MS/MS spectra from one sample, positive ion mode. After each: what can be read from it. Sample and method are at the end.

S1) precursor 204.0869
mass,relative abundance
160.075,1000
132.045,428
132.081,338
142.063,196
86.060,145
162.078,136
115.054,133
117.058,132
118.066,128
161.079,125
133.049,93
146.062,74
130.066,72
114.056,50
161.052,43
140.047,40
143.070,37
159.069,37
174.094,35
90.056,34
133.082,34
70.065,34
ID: By mass alone: 130.066 C9H8N+, 118.066 C8H8N+, 86.060 C4H8NO+. tR 0.8 min.

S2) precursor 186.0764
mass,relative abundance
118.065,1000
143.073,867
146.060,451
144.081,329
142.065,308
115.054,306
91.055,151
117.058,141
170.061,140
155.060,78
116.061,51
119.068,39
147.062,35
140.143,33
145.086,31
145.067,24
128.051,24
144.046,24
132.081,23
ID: By mass alone: 118.065 C8H8N+. tR 0.9 min.

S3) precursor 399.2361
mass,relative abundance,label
188.071,1000,C11H10NO2+
399.236,694,precursor
197.129,461,C10H17N2O2+
158.093,278,C6H12N3O2+
146.060,273,C9H8NO+
205.098,246,C11H13N2O2+
175.119,165,C6H15N4O2+
116.070,152,
86.097,84,C5H12N+
189.074,78,
159.093,76,C10H11N2+
129.065,74,C5H9N2O2+
206.101,63,
115.087,60,C5H11N2O+
144.082,59,C10H10N+
70.066,55,C4H8N+
382.209,52,C17H28N5O5+
196.097,52,C10H14NO3+
271.177,46,C12H23N4O3+
198.132,40,
130.098,39,
315.134,37,
ID: [M+H]+ of C17H30N6O5; a weak lead is Pyroglutamylisoleucylarginine, CCC(C)C(NC(=O)C1CCC(=O)N1)C(=O)NC(CCCN=C(N)N)C(=O)O or something close to it. (p = 0.65). tR 0.9 min.

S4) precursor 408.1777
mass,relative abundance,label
188.071,1000,C11H10NO2+
146.060,225,C9H8NO+
205.097,210,C11H13N2O2+
189.074,116,
144.081,52,C10H10N+
159.092,48,C10H11N2+
206.101,24,
132.080,24,
147.063,23,
ID: [M+CH3CN+H]+ of C17H22N2O7; a weak lead is 1-beta-D-Glucopyranosyl-L-tryptophan, NC(Cc1cn(C2OC(CO)C(O)C(O)C2O)c2ccccc12)C(=O)O or something close to it. This ion alone may not settle the call. (p = 0.53). tR 0.9 min.

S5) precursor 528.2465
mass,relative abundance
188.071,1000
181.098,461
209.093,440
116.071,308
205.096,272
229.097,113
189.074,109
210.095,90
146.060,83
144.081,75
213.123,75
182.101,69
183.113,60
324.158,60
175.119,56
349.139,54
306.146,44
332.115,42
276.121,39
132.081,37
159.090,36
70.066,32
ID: By mass alone: 144.081 C10H10N+, 116.071 C5H10NO2+. tR 1.0 min.

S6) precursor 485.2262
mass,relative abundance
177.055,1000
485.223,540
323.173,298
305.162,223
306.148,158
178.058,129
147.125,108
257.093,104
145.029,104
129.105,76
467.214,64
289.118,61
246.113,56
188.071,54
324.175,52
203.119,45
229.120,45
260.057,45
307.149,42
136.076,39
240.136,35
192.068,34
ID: Neutral losses: C6H10O5 to 323.173, C6H12O6 to 305.162. By mass alone: 147.125 C5H15N4O+. Tentative formulas, best first: C26H33N2O7+ 0.31; C21H33N4O9+ 0.18. tR 1.0 min.

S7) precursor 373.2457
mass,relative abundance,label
147.077,1000,C5H11N2O3+
130.050,860,C5H8NO3+
86.097,503,C5H12N+
260.161,364,C11H22N3O4+
199.181,235,C11H23N2O+
84.045,114,C4H6NO+
148.077,72,
131.053,66,
243.133,60,C11H19N2O4+
261.163,41,
140.067,39,
110.068,36,
87.100,34,
179.036,34,
208.099,33,
116.071,33,
159.113,32,
131.082,32,
357.171,31,
127.042,31,
191.072,30,
169.133,30,
ID: [M+H]+ of C17H32N4O5; a weak lead is Ile-Ile-Gln, CCC(C)C(N)C(=O)NC(C(=O)NC(CCC(N)=O)C(=O)O)C(C)CC or something close to it. Class: Polypeptides. (p = 0.52). tR 1.0 min.
Ranked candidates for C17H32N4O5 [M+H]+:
  Leu-Leu-Gln, CC(C)CC(N)C(=O)NC(CC(C)C)C(=O)NC(CCC(N)=O)C(=O)O (12%)
  Ile-Ile-Gln, CCC(C)C(N)C(=O)NC(C(=O)NC(CCC(N)=O)C(=O)O)C(C)CC (9%)
  Leu-Ile-Gln, CCC(C)C(NC(=O)C(N)CC(C)C)C(=O)NC(CCC(N)=O)C(=O)O (8%)
  Ile-Leu-Gln, CCC(C)C(N)C(=O)NC(CC(C)C)C(=O)NC(CCC(N)=O)C(=O)O (7%)
  other (64%)

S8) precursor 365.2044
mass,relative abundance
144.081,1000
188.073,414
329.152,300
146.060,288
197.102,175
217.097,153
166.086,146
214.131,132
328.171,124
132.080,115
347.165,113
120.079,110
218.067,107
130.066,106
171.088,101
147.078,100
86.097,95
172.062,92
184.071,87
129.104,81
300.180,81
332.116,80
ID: By mass alone: 129.104 C6H13N2O+, 86.097 C5H12N+. tR 1.1 min.

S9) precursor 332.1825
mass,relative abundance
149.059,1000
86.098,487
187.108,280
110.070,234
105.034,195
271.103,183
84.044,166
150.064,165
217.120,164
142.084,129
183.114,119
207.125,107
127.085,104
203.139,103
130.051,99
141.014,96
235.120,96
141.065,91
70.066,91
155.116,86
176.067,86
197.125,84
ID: Neutral losses: C5H7NO3 to 203.139. By mass alone: 86.098 C5H12N+, 70.066 C4H8N+. tR 1.1 min.

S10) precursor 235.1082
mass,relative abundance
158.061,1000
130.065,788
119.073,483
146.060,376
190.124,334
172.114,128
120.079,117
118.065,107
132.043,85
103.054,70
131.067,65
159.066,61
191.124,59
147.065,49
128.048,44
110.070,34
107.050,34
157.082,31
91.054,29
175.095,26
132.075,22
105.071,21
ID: Tentative formulas, best first: C12H15N2O3+ 0.80. Top candidate: [M+H]+ of C12H14N2O3. Under C12H15N2O3+: fragments: 158.061 C10H8NO+, 146.060 C9H8NO+, 132.043 C8H6NO+, 130.065 C9H8N+, 118.065 C8H8N+, 103.054 C8H7+. tR 1.1 min.

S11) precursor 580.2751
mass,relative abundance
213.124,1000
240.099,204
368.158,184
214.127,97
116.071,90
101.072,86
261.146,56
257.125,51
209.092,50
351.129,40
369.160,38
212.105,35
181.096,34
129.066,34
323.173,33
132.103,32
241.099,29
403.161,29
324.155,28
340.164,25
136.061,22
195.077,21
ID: By mass alone: 116.071 C5H10NO2+, 101.072 C4H9N2O+. tR 1.1 min.

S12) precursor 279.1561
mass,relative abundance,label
120.082,1000,C8H10N+
110.071,312,
147.044,161,C9H7O2+
225.099,127,
195.113,116,C10H15N2O2+
149.018,97,C3H5N2O5+
219.147,93,
146.063,92,
152.074,92,
144.081,78,C10H10N+
166.066,76,
197.107,72,
277.116,69,
116.073,65,
124.089,59,
97.032,58,
114.057,56,
125.022,55,C6H5O3+
189.103,54,C11H13N2O+
237.028,54,
70.066,52,C4H8N+
129.100,52,
ID: Ion formula probably C11H23N2O6+. This ion alone may not settle the call. (p = 0.85). tR 1.1 min.

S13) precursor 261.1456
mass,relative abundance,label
84.045,1000,C4H6NO+
86.097,721,C5H12N+
142.051,443,C6H8NO3+
198.113,338,C10H16NO3+
130.051,282,C5H8NO3+
132.103,206,C6H14NO2+
170.060,186,
244.121,171,
169.087,167,C9H13O3+
152.109,142,
114.056,122,C5H8NO2+
103.055,115,C8H7+
102.055,113,C4H8NO2+
175.090,112,
120.081,94,C8H10N+
91.054,92,C7H7+
214.073,77,
197.133,75,
146.062,69,
170.113,65,
218.116,63,
174.105,62,
ID: Likely gamma-Glutamylleucine, CC(C)CC(NC(=O)CCC(N)C(=O)O)C(=O)O or a close isomer (C11H20N2O5, [M+H]+). Class: Carboxylic acids and derivatives. (p = 0.88). tR 1.2 min.
Ranked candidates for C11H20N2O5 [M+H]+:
  gamma-Glutamylleucine, CC(C)CC(NC(=O)CCC(N)C(=O)O)C(=O)O (46%)
  gamma-Glu-Ile, CCC(C)C(NC(=O)CCC(N)C(=O)O)C(=O)O (5%)
  CC(C)CC(NC(CCC(N)=O)C(=O)O)C(=O)O (4%)
  Glu-Leu, CC(C)CC(NC(=O)C(N)CCC(=O)O)C(=O)O (3%)
  other (42%)

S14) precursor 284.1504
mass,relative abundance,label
111.044,1000,C6H7O2+
167.106,591,C10H15O2+
110.072,277,
238.144,223,C13H20NO3+
112.112,220,C7H14N+
158.118,214,C8H16NO2+
192.142,151,
112.047,138,
169.073,126,
137.061,123,C8H9O2+
136.076,116,C8H10NO+
164.071,107,C9H10NO2+
120.083,103,
152.074,101,
153.057,96,
148.078,86,
121.064,85,C8H9O+
132.078,78,
160.079,74,
266.137,71,C14H20NO4+
220.135,65,C13H18NO2+
135.042,63,
ID: Ion formula probably C14H22NO5+. (p = 0.60). tR 1.2 min.

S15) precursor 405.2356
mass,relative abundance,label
173.128,1000,C8H17N2O2+
120.081,318,C8H10N+
116.070,202,C5H10NO2+
201.125,175,C9H17N2O3+
161.092,169,C6H13N2O3+
169.061,157,C7H9N2O3+
189.088,157,C7H13N2O4+
166.087,142,C9H12NO2+
141.065,131,C6H9N2O2+
186.089,130,
205.118,121,C8H17N2O4+
152.035,119,C7H6NO3+
86.095,111,C5H12N+
171.078,107,C7H11N2O3+
72.083,104,
144.076,82,C5H10N3O2+
159.116,82,C12H15+
110.072,78,C5H8N3+
84.045,78,C4H6NO+
177.104,70,C10H13N2O+
223.110,69,
128.108,64,C7H14NO+
ID: [M+H]+ of C17H32N4O7; a weak lead is CC(C)CC(NC(=O)C(NC(=O)C(N)CO)C(C)C)C(=O)NC(CO)C(=O)O or something close to it. Class: Polypeptides. This scan alone may not settle the call. (p = 0.51). tR 1.3 min.

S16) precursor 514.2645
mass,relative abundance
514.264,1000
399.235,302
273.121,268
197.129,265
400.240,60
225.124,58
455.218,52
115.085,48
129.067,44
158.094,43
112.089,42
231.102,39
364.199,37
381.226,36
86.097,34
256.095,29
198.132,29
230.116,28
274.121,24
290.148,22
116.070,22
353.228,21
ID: By mass alone: 116.070 C5H10NO2+, 115.085 C5H11N2O+, 86.097 C5H12N+. tR 1.3 min.

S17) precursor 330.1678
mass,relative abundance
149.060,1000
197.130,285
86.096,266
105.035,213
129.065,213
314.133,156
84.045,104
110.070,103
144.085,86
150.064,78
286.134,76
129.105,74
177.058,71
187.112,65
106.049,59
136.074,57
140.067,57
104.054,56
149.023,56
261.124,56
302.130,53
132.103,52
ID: By mass alone: 132.103 C6H14NO2+, 106.049 C3H8NO3+, 86.096 C5H12N+, 84.045 C4H6NO+. tR 1.3 min.

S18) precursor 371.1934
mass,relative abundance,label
130.051,1000,C5H8NO3+
147.077,750,C5H11N2O3+
197.130,664,C10H17N2O2+
129.066,264,C5H9N2O2+
84.046,231,C4H6NO+
86.097,230,C5H12N+
187.110,186,
171.149,165,C9H19N2O+
129.104,159,
101.072,120,C4H9N2O+
164.111,117,
120.082,102,C8H10N+
199.146,88,C10H19N2O2+
110.070,72,C5H8N3+
70.068,65,
235.119,65,
84.083,60,
136.076,59,C8H10NO+
131.054,59,
198.130,57,
85.046,56,
173.094,56,C7H13N2O3+
ID: Ion C16H27N4O6+, likely [M+H]+ of C16H26N4O6; structure open. Class: Carboxylic acids and derivatives. (p = 0.77). tR 1.3 min.
Ranked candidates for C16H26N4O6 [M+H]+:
  CC(C)CC(NC(=O)C1CCC(=O)N1)C(=O)NC(CCC(N)=O)C(=O)O (in silico) (7%)
  CCC(C)C(NC(=O)C1CCC(=O)N1)C(=O)NC(CCC(N)=O)C(=O)O (in silico) (5%)
  other (88%)

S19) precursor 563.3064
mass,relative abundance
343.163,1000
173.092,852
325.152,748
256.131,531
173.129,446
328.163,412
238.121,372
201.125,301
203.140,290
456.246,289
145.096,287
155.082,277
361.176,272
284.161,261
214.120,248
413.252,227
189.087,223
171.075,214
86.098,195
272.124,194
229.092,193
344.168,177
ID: By mass alone: 145.096 C6H13N2O2+, 86.098 C5H12N+. tR 1.4 min.

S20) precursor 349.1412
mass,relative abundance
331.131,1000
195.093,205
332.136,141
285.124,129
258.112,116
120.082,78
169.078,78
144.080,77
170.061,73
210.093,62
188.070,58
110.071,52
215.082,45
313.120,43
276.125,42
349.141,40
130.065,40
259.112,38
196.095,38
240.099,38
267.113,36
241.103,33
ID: Neutral losses: H2O to 331.131, CH2O2 + H2O to 285.124. tR 1.4 min.

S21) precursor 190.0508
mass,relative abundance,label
162.055,1000,C9H8NO2+
116.049,180,C8H6N+
144.044,165,C9H6NO+
163.060,77,
89.040,33,
146.059,25,
145.043,24,
ID: Likely Kynurenic acid, O=C(O)c1cc(=O)c2ccccc2[nH]1 (C10H7NO3, [M+H]+). Class: Quinolines and derivatives. (p = 0.80). tR 1.4 min.
Ranked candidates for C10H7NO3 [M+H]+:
  Kynurenic acid, O=C(O)c1cc(=O)c2ccccc2[nH]1 (80%)
  8-hydroxy-2-quinolinecarboxylic acid, O=C(O)c1ccc2cccc(O)c2n1 (5%)
  other (15%)

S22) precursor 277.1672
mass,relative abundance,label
147.044,1000,C9H7O2+
119.051,197,
177.054,187,
156.080,183,C11H10N+
277.164,180,precursor
168.082,174,C12H10N+
170.062,163,C11H8NO+
186.091,156,C12H12NO+
144.079,152,C10H10N+
129.102,133,C6H13N2O+
145.030,128,C9H5O2+
188.070,125,C11H10NO2+
110.073,124,
120.078,124,C3H10N3O2+
148.048,112,
117.033,97,C8H5O+
190.087,94,C11H12NO2+
136.076,90,C8H10NO+
184.075,74,C12H10NO+
70.066,72,C4H8N+
98.056,70,
132.082,67,C9H10N+
ID: Likely Coumaroyl agmatine, NC(N)=NCCCCNC(=O)C=Cc1ccc(O)cc1 or a close isomer (C14H20N4O2, [M+H]+). Class: Cinnamic acids and derivatives. (p = 0.75). tR 1.5 min.
Ranked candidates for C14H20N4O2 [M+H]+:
  Coumaroyl agmatine, NC(N)=NCCCCNC(=O)C=Cc1ccc(O)cc1 (49%)
  other (51%)

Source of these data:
Source given for the study: food metagenome
Mass spectrometer: maXis
Beverage category: wheat beer
Material: berliner weisse beer
Method: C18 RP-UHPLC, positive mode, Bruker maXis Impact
Extract: ethanol extraction
Data set: GFOP beverage
Keywords: food, beverage
